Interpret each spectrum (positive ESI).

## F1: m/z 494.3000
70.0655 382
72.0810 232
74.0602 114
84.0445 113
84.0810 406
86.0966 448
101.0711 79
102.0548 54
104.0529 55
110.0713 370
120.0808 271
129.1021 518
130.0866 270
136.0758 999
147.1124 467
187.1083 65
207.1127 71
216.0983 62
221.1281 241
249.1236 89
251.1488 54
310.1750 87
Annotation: Small ions: 147.1124 C6H15N2O2+, 136.0758 C8H10NO+, 130.0866 C6H12NO2+, 120.0808 C8H10N+, 110.0713 C5H8N3+, 102.0548 C4H8NO2+, 101.0711 C4H9N2O+, 86.0966 C5H12N+, 84.0810 C5H10N+, 84.0445 C4H6NO+, 74.0602 C3H8NO+, 72.0810 C4H10N+, 70.0655 C4H8N+. Tentative formulas, best first: C29H40N3O4+, score 0.23. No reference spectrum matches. Elutes at 0.7 min.

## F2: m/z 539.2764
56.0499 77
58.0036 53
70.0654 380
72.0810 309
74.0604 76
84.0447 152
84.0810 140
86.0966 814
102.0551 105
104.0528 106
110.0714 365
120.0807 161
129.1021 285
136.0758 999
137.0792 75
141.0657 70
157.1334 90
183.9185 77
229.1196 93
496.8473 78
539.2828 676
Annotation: Small ions: 141.0657 C6H9N2O2+, 136.0758 C8H10NO+, 120.0807 C8H10N+, 110.0714 C5H8N3+, 102.0551 C4H8NO2+, 86.0966 C5H12N+, 84.0810 C5H10N+, 84.0447 C4H6NO+, 74.0604 C3H8NO+, 72.0810 C4H10N+, 70.0654 C4H8N+, 56.0499 C3H6N+. Formula: undetermined. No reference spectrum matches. Elutes at 2.0 min.

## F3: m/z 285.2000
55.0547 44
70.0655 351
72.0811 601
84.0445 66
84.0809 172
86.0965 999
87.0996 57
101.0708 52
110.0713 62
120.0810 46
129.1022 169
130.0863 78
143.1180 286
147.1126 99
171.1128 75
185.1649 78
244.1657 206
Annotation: Small ions: 143.1180 C7H15N2O+, 101.0708 C4H9N2O+, 86.0965 C5H12N+, 84.0809 C5H10N+, 84.0445 C4H6NO+, 72.0811 C4H10N+, 70.0655 C4H8N+. Formula: undetermined. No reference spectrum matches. Elutes at 2.4 min.

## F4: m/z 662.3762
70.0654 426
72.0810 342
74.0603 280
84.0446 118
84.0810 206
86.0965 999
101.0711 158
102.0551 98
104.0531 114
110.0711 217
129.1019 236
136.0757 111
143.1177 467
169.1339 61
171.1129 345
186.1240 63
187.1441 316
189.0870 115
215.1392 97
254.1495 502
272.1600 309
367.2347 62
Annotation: Small ions: 171.1129 C8H15N2O2+, 169.1339 C9H17N2O+, 136.0757 C8H10NO+, 110.0711 C5H8N3+, 102.0551 C4H8NO2+, 101.0711 C4H9N2O+, 86.0965 C5H12N+, 84.0810 C5H10N+, 84.0446 C4H6NO+, 74.0603 C3H8NO+, 72.0810 C4H10N+, 70.0654 C4H8N+. Formula: undetermined. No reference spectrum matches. Elutes at 2.6 min.

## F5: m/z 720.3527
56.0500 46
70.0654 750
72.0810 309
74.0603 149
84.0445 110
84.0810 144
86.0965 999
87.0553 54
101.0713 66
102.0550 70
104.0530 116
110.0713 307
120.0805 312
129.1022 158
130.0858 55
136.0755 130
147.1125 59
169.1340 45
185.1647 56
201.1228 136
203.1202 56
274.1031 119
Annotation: Small ions: 147.1125 C6H15N2O2+, 120.0805 C8H10N+, 110.0713 C5H8N3+, 102.0550 C4H8NO2+, 101.0713 C4H9N2O+, 87.0553 C3H7N2O+, 86.0965 C5H12N+, 84.0810 C5H10N+, 84.0445 C4H6NO+, 74.0603 C3H8NO+, 72.0810 C4H10N+, 70.0654 C4H8N+. Formula: undetermined. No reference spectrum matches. Elutes at 3.1 min.

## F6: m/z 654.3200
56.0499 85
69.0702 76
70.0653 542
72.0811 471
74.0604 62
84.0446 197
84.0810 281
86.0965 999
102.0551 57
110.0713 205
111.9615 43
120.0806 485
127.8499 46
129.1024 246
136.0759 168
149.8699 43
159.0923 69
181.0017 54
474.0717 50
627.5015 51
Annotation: Small ions: 159.0923 C10H11N2+, 136.0759 C8H10NO+, 120.0806 C8H10N+, 110.0713 C5H8N3+, 102.0551 C4H8NO2+, 86.0965 C5H12N+, 84.0810 C5H10N+, 84.0446 C4H6NO+, 74.0604 C3H8NO+, 72.0811 C4H10N+, 70.0653 C4H8N+, 69.0702 C5H9+, 56.0499 C3H6N+. Formula: undetermined. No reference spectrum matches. Elutes at 4.1 min.

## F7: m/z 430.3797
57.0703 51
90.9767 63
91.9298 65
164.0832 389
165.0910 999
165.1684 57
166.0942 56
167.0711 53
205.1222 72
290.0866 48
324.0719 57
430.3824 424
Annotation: Small ions: 167.0711 C9H11O3+, 57.0703 C4H9+. Tentative formulas, best first: C26H53ClNO+, score 0.08. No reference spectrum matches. Elutes at 10.0 min.

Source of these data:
Organism: Mus musculus
MS platform: Q Exactive
Sample: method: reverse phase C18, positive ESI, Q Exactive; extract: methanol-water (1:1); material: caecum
Project: ABX 3D Mouse Plates 1-16
Repository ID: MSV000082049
